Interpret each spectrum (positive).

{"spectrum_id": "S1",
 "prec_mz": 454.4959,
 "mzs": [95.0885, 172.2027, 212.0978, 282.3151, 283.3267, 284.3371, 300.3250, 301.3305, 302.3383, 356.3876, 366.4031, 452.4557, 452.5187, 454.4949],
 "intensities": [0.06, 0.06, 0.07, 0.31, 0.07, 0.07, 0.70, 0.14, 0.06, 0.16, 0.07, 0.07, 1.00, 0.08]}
Best ion formula, uncertain: C30H64NO+. A better scan would help confirm this. tR 10.5 min.

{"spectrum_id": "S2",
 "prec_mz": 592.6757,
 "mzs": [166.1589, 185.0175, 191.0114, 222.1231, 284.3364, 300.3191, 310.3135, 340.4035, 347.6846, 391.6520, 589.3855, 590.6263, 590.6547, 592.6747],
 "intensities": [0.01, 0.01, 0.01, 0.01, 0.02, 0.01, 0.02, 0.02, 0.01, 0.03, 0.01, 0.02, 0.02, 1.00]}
Ion formula C41H86N+; adduct and structure open. A better scan would help confirm this. tR 10.6 min.

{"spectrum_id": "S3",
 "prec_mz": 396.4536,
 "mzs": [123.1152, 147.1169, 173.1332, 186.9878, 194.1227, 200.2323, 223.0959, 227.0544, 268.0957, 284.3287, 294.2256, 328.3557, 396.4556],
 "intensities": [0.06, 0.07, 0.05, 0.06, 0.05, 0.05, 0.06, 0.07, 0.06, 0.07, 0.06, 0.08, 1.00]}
Best ion formula, uncertain: C27H58N+. A better scan would help confirm this. tR 10.6 min.

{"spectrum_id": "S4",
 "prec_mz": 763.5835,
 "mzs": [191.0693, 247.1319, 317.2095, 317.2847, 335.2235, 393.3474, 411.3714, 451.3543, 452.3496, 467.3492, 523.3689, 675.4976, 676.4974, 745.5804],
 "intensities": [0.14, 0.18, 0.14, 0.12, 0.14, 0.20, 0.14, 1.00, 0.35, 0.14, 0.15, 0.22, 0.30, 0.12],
 "label": ["", "", "C15H29N2O5+", "C22H37O+", "C20H31O4+", "C24H45N2O2+", "", "C26H47N2O4+", "", "C26H47N2O5+", "C30H51O7+", "C39H67N2O7+ (C5H12O lost)", "C40H68O8+•", "C44H77N2O7+ (H2O lost)"]}
Best ion formula, uncertain: C44H79N2O8+. Confidence 0.57. tR 11.1 min.

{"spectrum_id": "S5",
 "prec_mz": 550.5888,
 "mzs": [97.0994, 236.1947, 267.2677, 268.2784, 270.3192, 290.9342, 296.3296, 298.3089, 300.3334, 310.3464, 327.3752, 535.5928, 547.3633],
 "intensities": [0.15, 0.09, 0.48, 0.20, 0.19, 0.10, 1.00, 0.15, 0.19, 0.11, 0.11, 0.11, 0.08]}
Best ion formula, uncertain: C37H76NO+. A better scan would help confirm this. tR 11.3 min.

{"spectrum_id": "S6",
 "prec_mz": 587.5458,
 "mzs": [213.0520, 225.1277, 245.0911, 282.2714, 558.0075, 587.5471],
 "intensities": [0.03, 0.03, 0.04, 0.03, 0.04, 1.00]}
Ion formula C36H72N2NaO2+; adduct and structure open. This ion alone may not settle the call. tR 11.4 min.

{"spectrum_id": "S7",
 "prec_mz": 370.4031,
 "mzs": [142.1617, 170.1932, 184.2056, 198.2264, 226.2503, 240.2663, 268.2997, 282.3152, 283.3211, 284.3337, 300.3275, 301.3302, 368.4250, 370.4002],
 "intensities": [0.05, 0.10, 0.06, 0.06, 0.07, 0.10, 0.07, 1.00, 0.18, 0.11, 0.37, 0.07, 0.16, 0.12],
 "label": ["", "", "", "", "", "", "C18H38N+ (C6H14O lost)", "C19H40N+ (C5H12O lost)", "", "C19H42N+ (C5H10O lost)", "C19H42NO+ (C5H10 lost)", "", "", ""]}
Best ion formula, uncertain: C24H52NO+. A better scan would help confirm this. Confidence 0.86. tR 11.4 min.

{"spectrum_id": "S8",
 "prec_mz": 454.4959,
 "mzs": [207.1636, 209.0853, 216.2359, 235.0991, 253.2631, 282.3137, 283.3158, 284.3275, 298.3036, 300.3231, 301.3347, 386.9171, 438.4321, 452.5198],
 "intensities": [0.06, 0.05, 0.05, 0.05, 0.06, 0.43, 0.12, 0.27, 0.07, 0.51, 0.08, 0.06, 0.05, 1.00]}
Best ion formula, uncertain: C30H64NO+. A better scan would help confirm this. Some main peaks are unassigned, so the spectrum may be mixed. tR 11.4 min.

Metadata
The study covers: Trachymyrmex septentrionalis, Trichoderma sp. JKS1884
Acquired on: maXis
Study design: Fungus gardens of the fungus-growing ant Trachymyrmex septentrionalis were treated with Trichoderma sp. JKS1884 or PBS control or left untreated (dry), with or without ants. Fungus garden and ant extracts were sampled at day 0, 2 and 4 to follow metabolite changes during colonization.
Treatment: PBS control
Time: day 0
Extract: dichloromethane:methanol 2:1
Material: fungus garden
Study: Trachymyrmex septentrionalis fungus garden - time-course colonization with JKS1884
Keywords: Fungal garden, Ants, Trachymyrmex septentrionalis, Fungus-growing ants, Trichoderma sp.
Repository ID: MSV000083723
